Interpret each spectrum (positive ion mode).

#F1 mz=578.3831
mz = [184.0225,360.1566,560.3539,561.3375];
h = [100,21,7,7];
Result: Tentative composition C29H57NO8P+. This scan alone may not settle the call. Retention time: 22.9 min.

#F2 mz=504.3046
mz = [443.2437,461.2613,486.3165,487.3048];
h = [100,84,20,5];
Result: Composition C23H48NNaO7P+; not identified further. This scan alone may not settle the call. Retention time: 22.7 min.

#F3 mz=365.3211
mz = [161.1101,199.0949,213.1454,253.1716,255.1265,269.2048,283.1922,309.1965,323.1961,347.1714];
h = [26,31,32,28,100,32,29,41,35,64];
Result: Not annotated. Retention time: 23.1 min.

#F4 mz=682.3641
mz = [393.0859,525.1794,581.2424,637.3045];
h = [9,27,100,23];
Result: Ranked ion formulas (unconfirmed): C31H56NO15+ (100% of fragment height). Under C31H56NO15+: assigned ions: 637.3045 C29H49O15+, 581.2424 C25H41O15+, 525.1794 C21H33O15+, 393.0859 C11H21O15+. Precursor loses C2H7N to 637.3045. Retention time: 21.3 min.

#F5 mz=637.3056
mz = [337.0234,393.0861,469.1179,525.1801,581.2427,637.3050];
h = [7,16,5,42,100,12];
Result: Ranked ion formulas (unconfirmed): C27H50NaO15+ (100% of fragment height). The first would be C27H50O15 as [M+Na]+. Under C27H50NaO15+: assigned ions: 581.2427 C23H42NaO15+, 525.1801 C19H34NaO15+, 469.1179 C15H26NaO15+, 393.0861 C11H21O15+, 337.0234 C7H13O15+. Precursor loses C4H8 to 581.2427. Retention time: 21.1 min.

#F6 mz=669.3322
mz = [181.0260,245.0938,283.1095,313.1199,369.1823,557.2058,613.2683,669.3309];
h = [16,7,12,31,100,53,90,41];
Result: Ranked ion formulas (unconfirmed): C41H46N2NaO5+ (100% of fragment height). Precursor loses C4H8 to 613.2683. Retention time: 22.1 min.

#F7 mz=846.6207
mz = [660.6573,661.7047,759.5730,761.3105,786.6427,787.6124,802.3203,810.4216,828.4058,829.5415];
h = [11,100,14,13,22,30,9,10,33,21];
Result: Tentative composition C46H89NO10P+. This scan alone may not settle the call. Retention time: 22.5 min.

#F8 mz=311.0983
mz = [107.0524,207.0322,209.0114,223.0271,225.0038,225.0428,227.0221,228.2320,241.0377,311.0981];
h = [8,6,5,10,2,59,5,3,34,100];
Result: Likely siloxane background ion. Retention time: 21.7 min.

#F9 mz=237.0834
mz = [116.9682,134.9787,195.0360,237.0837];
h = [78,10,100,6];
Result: Probably not a sample metabolite as such: calcium adduct ion, CaC8H21O3S+. Retention time: 23.1 min.

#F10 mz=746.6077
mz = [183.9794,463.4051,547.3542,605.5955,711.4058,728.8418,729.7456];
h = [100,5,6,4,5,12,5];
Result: Tentative composition C42H85NO7P+. Retention time: 23.8 min.

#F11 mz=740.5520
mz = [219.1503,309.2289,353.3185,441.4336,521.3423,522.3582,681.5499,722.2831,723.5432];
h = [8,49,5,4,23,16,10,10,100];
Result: Composition C38H78NO12+; not identified further. This scan alone may not settle the call. Retention time: 22.9 min.

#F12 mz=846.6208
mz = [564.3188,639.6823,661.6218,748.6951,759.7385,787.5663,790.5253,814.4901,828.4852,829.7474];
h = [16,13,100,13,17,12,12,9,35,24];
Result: Tentative composition C46H89NO10P+. Retention time: 23.6 min.

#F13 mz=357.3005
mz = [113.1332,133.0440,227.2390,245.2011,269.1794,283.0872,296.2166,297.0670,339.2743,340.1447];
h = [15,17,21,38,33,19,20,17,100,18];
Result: Tentative composition C21H41O4+. Retention time: 23.1 min.

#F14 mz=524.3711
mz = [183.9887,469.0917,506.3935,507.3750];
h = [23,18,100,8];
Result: Composition C26H55NO7P+; not identified further. Much of the strong signal is not assigned to this ion. Retention time: 23.4 min.

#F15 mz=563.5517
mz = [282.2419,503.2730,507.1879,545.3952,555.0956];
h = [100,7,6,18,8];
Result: Tentative composition C36H71N2O2+. Retention time: 23.2 min.
Peak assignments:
282.2419 C17H32NO2+

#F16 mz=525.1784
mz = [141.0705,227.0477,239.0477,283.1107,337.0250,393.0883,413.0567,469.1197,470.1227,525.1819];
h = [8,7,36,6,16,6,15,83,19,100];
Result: Ion C25H35O8P2+, likely [M+H]+ of C25H34O8P2; structure open. Retention time: 21.5 min.
Structure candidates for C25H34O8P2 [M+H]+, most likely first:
CC(C)(C)c1ccc(OP2(=O)OCC3(CO2)COP(=O)(Oc2ccc(C(C)(C)C)cc2)OC3)cc1 (in silico), p=12%
CC(C)(C)c1ccccc1OP1(=O)OCC2(CO1)COP(=O)(Oc1ccccc1C(C)(C)C)OC2 (in silico), p=5%
something else, p=83%
Peak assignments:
525.1819 precursor
469.1197 C21H27O8P2+ (loss of C4H8)
413.0567 C17H19O8P2+
337.0250 C11H15O8P2+
239.0477 C11H12O4P+
227.0477 C10H12O4P+
141.0705 C11H9+

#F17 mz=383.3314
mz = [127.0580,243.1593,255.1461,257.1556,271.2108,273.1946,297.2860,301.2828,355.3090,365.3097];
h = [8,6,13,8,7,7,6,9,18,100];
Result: Composition C27H43O+; not identified further. This scan alone may not settle the call. Much of the strong signal is not assigned to this ion. Retention time: 23.0 min.

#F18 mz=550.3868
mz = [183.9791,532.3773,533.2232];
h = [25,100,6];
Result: Tentative composition C28H57NO7P+. This scan alone may not settle the call. Retention time: 22.8 min.
Peak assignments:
532.3773 C28H55NO6P+ (loss of H2O)

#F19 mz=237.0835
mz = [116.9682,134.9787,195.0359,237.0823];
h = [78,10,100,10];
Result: Probably not a sample metabolite as such: calcium adduct ion, CaC8H21O3S+. Retention time: 21.9 min.

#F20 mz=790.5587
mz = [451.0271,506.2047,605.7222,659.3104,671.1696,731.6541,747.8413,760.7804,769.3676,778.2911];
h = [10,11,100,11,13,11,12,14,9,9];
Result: Composition C42H81NO10P+; not identified further. This scan alone may not settle the call. Retention time: 21.7 min.

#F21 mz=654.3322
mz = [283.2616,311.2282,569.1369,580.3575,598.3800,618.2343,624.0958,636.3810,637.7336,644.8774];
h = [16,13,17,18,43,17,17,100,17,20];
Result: Tentative composition C33H54NO8P2+. This scan alone may not settle the call. Retention time: 23.3 min.

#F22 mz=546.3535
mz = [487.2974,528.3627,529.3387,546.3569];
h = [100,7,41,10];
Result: Tentative composition C26H54NNaO7P+. Much of the strong signal is not assigned to this ion. Retention time: 22.4 min.

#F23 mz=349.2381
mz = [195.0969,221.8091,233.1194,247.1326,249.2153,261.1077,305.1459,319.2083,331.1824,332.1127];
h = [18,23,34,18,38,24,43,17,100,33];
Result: Tentative composition C21H33O4+. This scan alone may not settle the call. Retention time: 22.7 min.

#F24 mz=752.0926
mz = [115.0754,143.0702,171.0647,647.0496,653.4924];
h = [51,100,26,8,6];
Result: Ranked ion formulas (unconfirmed): C30H26NO22+ (67% of fragment height). Retention time: 21.9 min.

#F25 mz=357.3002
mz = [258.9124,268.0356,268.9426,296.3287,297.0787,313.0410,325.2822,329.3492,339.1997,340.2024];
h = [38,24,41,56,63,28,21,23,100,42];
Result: Composition C21H41O4+; not identified further. This scan alone may not settle the call. Retention time: 22.0 min.

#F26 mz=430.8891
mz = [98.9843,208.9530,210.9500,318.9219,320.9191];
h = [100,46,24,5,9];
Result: Likely inorganic or metal-containing ion. Retention time: 22.5 min.

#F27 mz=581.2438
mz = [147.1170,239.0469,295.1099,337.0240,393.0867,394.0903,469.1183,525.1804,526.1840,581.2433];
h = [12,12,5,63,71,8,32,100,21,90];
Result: Precursor loses C4H8 to 525.1804. By mass alone: 147.1170 C11H15+. Retention time: 21.2 min.

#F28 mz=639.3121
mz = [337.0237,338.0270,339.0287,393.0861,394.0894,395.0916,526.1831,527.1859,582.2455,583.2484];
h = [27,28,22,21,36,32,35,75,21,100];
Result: Precursor loses C4H8 to 583.2484. Retention time: 22.2 min.

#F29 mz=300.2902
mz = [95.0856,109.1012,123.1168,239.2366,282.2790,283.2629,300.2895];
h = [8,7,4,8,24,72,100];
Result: Tentatively Palmitoylethanolamide, CCCCCCCCCCCCCCCC(=O)NCCO or a related isomer (C18H37NO2, [M+H]+). Class: Organonitrogen compounds. Retention time: 21.1 min.
Structure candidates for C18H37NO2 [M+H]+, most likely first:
Palmitoylethanolamide, CCCCCCCCCCCCCCCC(=O)NCCO, p=67%
2-aminoethyl hexadecanoate, CCCCCCCCCCCCCCCC(=O)OCCN, p=4%
something else, p=29%
Peak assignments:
300.2895 precursor
283.2629 C18H35O2+ (loss of NH3)
282.2790 C18H36NO+ (loss of H2O)
239.2366 C16H31O+ (loss of C2H7NO)
123.1168 C9H15+
109.1012 C8H13+
95.0856 C7H11+

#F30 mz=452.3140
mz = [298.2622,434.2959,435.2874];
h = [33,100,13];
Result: Composition C22H47NO6P+; not identified further. This scan alone may not settle the call. Much of the strong signal is not assigned to this ion. Retention time: 22.7 min.

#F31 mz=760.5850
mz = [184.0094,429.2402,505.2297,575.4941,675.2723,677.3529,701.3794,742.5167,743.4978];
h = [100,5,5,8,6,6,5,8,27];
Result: Tentative composition C42H83NO8P+. Retention time: 22.1 min.

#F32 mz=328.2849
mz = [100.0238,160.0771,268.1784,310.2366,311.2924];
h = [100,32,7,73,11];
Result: Composition C19H38NO3+; not identified further. Retention time: 21.8 min.

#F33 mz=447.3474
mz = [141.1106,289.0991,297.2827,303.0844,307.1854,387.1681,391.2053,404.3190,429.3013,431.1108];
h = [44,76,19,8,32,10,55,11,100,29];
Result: Tentative composition C28H47O4+. Much of the strong signal is not assigned to this ion. Retention time: 22.7 min.

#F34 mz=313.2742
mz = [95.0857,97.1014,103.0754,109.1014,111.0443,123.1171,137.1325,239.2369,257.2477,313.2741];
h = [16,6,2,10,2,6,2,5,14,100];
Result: Likely the lipid MG 16:0 (C19H38O4, [M+H-H2O]+). Retention time: 22.6 min.
Peak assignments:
313.2741 precursor
257.2477 C16H33O2+ (loss of C3H4O)
239.2369 C16H31O+ (loss of C3H6O2)
137.1325 C10H17+
123.1171 C9H15+
111.0443 C6H7O2+
109.1014 C8H13+
103.0754 C5H11O2+
97.1014 C7H13+
95.0857 C7H11+

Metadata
Organism or sample type: Homo sapiens
Instrument: LTQ Orbitrap Velos
Study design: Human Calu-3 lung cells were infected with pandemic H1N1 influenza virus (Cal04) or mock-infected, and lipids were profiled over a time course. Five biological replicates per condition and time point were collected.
Run details: treatment: pandemic H1N1 influenza virus (Cal04); strain: Calu-3; material: cultured lung cells, lipid extract; extract: MPLEx chloroform/methanol, organic phase (lipids); method: lipidomics LC-MS/MS, positive mode, C18 column, LTQ Orbitrap Velos; time: 12 h
Study: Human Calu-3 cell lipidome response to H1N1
